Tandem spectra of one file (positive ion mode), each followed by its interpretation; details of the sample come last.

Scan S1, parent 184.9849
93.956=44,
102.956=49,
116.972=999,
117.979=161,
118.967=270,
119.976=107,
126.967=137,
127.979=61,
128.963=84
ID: Likely inorganic or metal-containing ion. Estimated probability 0.80. Observed at 763 s.

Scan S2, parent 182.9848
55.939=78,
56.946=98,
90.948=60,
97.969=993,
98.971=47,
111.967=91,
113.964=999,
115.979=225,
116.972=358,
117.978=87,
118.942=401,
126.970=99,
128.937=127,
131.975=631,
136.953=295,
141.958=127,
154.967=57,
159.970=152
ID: Likely inorganic or metal-containing ion. Estimated probability 0.80. Observed at 802 s.

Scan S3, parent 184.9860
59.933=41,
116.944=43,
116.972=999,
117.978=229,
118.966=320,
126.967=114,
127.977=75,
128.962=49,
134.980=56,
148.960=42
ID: Likely inorganic or metal-containing ion. Estimated probability 0.80. Observed at 760 s.

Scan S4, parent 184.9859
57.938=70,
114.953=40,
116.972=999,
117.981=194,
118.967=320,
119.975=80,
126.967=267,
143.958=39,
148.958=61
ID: Likely inorganic or metal-containing ion. Estimated probability 0.80. Observed at 745 s.

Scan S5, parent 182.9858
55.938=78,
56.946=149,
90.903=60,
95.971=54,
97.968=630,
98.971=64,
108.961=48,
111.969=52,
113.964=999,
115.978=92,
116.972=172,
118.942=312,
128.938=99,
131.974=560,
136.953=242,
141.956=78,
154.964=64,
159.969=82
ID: Likely inorganic or metal-containing ion. Estimated probability 0.80. Observed at 817 s.

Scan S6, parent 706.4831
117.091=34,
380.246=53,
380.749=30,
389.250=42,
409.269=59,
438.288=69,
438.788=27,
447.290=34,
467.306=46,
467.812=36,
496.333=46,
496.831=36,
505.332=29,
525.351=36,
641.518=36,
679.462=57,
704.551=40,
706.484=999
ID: Fragments with one fitting formula: 117.091 C6H13O2+. No confident formula. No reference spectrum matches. Observed at 729 s.

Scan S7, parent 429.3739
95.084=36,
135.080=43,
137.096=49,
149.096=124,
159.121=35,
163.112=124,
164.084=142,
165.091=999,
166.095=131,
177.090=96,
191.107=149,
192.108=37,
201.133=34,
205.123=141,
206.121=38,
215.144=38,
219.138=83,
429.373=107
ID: Ion C29H49O2+, likely [M+H]+ of C29H48O2; structure open. Estimated probability 0.74. Observed at 795 s.
Candidates for C29H48O2 [M+H]+, with the chance of each: C=C(C)CCCC(C)CCCC(C)CCCC1(C)CCc2c(C)c(O)c(C)c(C)c2O1: 30%; C=C(C)C(CCC(C)CCCC(C)C)CCC1(C)CCc2c(C)c(O)c(C)c(C)c2O1: 3%; something else: 67%
Fragment ions: m/z 429.373 precursor; m/z 219.138 C14H19O2+; m/z 205.123 C13H17O2+; m/z 191.107 C12H15O2+; m/z 177.090 C11H13O2+; m/z 165.091 C10H13O2+; m/z 164.084 C10H12O2+•; m/z 163.112 C11H15O+; m/z 149.096 C10H13O+; m/z 137.096 C9H13O+; m/z 135.080 C9H11O+

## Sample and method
Source given for the study: food metagenome
MS platform: maXis
Run details: extract: ethanol-water (19:1); material: Fish_based_zoo; setting: solid material, frozen; food category: food_source_complex; method: C18 reverse phase UHPLC, ESI positive, Bruker maXis impact HD
Project: GFOP - Food - Beverage - Data set 1
Repository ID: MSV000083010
